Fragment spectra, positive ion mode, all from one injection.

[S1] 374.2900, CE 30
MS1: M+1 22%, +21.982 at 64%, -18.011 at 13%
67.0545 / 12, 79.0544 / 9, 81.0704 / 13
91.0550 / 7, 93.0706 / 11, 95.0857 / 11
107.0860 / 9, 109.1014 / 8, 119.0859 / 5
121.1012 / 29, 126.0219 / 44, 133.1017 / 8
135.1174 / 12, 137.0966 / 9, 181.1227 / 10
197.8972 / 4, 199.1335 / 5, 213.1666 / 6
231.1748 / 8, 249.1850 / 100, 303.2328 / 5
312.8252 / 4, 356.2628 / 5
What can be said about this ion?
Best ion formula, uncertain: C20H40NO5+. This spectrum alone may not be enough to confirm it. RT = 881 s

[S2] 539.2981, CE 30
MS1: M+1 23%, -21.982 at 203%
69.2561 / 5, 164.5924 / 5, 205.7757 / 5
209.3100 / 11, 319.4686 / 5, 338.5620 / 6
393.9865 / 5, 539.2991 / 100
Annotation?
The ion is C30H44NaO7+. This ion alone may not settle the call. RT = 882 s

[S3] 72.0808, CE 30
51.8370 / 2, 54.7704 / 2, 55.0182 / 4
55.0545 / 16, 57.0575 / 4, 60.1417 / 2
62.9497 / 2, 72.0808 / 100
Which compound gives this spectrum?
The ion is C4H10N+. Estimated probability 1.00. RT = 889 s.
Annotated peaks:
  72.0808 = C4H10N+ precursor
  55.0545 = C4H7+ (NH3 lost)

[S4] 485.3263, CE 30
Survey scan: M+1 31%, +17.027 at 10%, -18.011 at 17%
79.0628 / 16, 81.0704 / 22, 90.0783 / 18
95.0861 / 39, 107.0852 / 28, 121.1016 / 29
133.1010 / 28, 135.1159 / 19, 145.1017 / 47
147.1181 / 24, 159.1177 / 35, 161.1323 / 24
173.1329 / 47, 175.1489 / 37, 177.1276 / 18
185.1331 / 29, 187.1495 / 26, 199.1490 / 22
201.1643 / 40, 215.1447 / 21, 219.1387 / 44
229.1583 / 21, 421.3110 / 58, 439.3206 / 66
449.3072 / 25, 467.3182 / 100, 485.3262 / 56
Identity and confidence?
The ion is C30H45O5+. Class: Prenol lipids. Estimated probability 1.00. RT = 894 s.
Annotated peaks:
  485.3262 = C30H45O5+ precursor
  439.3206 = C29H43O3+ (CH2O2 lost)
  421.3110 = C29H41O2+ (CH2O2 + H2O lost)
  229.1583 = C16H21O+
  219.1387 = C14H19O2+
  201.1643 = C15H21+
  199.1490 = C15H19+
  185.1331 = C14H17+
  177.1276 = C12H17O+
  175.1489 = C13H19+
  173.1329 = C13H17+
  161.1323 = C12H17+
  159.1177 = C12H15+
  145.1017 = C11H13+
  133.1010 = C10H13+
  121.1016 = C9H13+
  107.0852 = C8H11+
  95.0861 = C7H11+
  81.0704 = C6H9+

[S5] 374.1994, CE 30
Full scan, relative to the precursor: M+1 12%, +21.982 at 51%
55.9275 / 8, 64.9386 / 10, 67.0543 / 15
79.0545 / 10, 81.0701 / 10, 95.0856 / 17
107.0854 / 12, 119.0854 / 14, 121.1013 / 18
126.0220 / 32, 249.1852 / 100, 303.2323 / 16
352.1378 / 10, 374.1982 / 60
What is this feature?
Fragments with one fitting formula: 121.1013 C9H13+, 119.0854 C9H11+, 107.0854 C8H11+, 95.0856 C7H11+, 81.0701 C6H9+, 79.0545 C6H7+, 67.0543 C5H7+. Formula candidates: C18H32NO5S+ (score 0.35, explains 76%); C20H29N3O2P+ (score 0.12, explains 76%). RT = 882 s

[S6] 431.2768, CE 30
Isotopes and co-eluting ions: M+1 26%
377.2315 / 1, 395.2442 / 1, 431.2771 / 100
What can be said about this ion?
The ion is C24H40NaO5+. This ion alone may not settle the call. RT = 896 s

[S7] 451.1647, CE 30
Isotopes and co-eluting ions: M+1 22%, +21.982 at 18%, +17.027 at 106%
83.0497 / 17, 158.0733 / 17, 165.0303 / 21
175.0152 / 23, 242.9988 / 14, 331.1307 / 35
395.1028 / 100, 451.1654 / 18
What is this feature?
Neutral losses: C4H8 to 395.1028. Fragments with one fitting formula: 83.0497 C5H7O+. RT = 887 s

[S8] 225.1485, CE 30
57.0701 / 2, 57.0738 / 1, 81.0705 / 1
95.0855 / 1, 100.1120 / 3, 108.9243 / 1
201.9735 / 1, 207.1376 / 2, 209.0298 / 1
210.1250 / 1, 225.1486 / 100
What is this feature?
Best ion formula, uncertain: C13H21O3+. Estimated probability 0.74. The spectrum may be mixed. RT = 883 s.
Annotated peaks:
  225.1486 = C13H21O3+ precursor
  210.1250 = C12H18O3+•
  207.1376 = C13H19O2+ (H2O lost)
  95.0855 = C7H11+
  81.0705 = C6H9+
  57.0701 = C4H9+
Ranked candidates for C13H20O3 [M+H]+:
  CC12CCC(O)C(C)(C)C13C=CC(C2)OO3, p=0.14
  CC12CCCCC13OOC(O3)C1CCCC12, p=0.04
  not listed, p=0.82

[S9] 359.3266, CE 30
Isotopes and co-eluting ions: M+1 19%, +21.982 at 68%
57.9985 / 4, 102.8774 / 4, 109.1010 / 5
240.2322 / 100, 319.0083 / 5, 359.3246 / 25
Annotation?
Best ion formula, uncertain: C20H43N2O3+. Estimated probability 0.79. RT = 885 s.
Annotated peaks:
  359.3246 = C20H43N2O3+ precursor
  240.2322 = C15H30NO+
  109.1010 = C8H13+

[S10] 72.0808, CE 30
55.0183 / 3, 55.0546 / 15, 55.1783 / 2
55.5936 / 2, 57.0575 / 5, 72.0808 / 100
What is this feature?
The ion is C4H10N+. Estimated probability 1.00. RT = 884 s.
Annotated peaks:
  72.0808 = C4H10N+ precursor
  55.0546 = C4H7+ (NH3 lost)

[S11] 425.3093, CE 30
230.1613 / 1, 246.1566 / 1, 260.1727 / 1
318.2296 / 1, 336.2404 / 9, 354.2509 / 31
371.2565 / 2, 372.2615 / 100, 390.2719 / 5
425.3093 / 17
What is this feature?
The ion is C24H42NO5+. The selected precursor is its M+1 isotope peak. RT = 891 s

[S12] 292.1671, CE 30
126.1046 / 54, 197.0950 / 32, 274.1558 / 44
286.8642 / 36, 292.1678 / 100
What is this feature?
Best ion formula, uncertain: C15H27KNO2+. This ion alone may not settle the call. Estimated probability 0.68. RT = 895 s.
Annotated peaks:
  292.1678 = C15H27KNO2+ precursor
  197.0950 = C9H18KO2+ (C6H9N lost)

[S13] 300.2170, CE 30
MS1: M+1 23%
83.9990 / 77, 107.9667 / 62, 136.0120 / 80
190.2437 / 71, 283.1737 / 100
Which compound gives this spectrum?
Best ion formula, uncertain: C16H30NO4+. This scan alone may not settle the call. RT = 886 s

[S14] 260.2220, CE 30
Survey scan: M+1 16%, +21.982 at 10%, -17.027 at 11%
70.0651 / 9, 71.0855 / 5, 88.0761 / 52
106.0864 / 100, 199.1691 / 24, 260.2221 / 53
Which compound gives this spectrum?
[M+H]+ of C14H29NO3, probably N,N-bis(2-hydroxyethyl)decanamide, CCCCCCCCCC(=O)N(CCO)CCO. Class: Fatty Acyls. Estimated probability 0.77. RT = 891 s.
Annotated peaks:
  260.2221 = C14H30NO3+ precursor
  199.1691 = C12H23O2+ (C2H7NO lost)
  106.0864 = C4H12NO2+
  88.0761 = C4H10NO+
  71.0855 = C5H11+
  70.0651 = C4H8N+
Ranked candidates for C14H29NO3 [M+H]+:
  N,N-bis(2-hydroxyethyl)decanamide, CCCCCCCCCC(=O)N(CCO)CCO, p=0.77
  not listed, p=0.23

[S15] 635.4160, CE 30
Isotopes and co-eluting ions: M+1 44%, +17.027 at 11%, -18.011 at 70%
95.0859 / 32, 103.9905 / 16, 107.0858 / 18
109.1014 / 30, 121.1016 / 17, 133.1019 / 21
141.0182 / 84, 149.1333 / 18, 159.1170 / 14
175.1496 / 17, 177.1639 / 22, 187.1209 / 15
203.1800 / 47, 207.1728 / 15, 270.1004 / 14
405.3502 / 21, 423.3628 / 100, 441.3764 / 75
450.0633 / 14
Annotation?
Best ion formula, uncertain: C36H59O9+. Estimated probability 0.78. RT = 890 s.
Annotated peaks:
  423.3628 = C30H47O+
  203.1800 = C15H23+
  177.1639 = C13H21+
  159.1170 = C12H15+
  149.1333 = C11H17+
  141.0182 = C6H5O4+
  133.1019 = C10H13+
  121.1016 = C9H13+
  109.1014 = C8H13+
  107.0858 = C8H11+
  95.0859 = C7H11+

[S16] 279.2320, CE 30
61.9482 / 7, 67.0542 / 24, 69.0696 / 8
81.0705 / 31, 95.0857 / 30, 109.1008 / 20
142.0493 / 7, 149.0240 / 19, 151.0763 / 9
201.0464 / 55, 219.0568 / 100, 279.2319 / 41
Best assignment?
The ion is C18H31O2+. The spectrum may be mixed. RT = 881 s

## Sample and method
Acquired on: Thermo Q Exactive Orbitrap
Run type: pooled QC
Sample metadata: material: Feces; chromatography: Reversed phase; Thermo Hypersil GOLD aQ (100 x 2.1mm,1.9um)
Project: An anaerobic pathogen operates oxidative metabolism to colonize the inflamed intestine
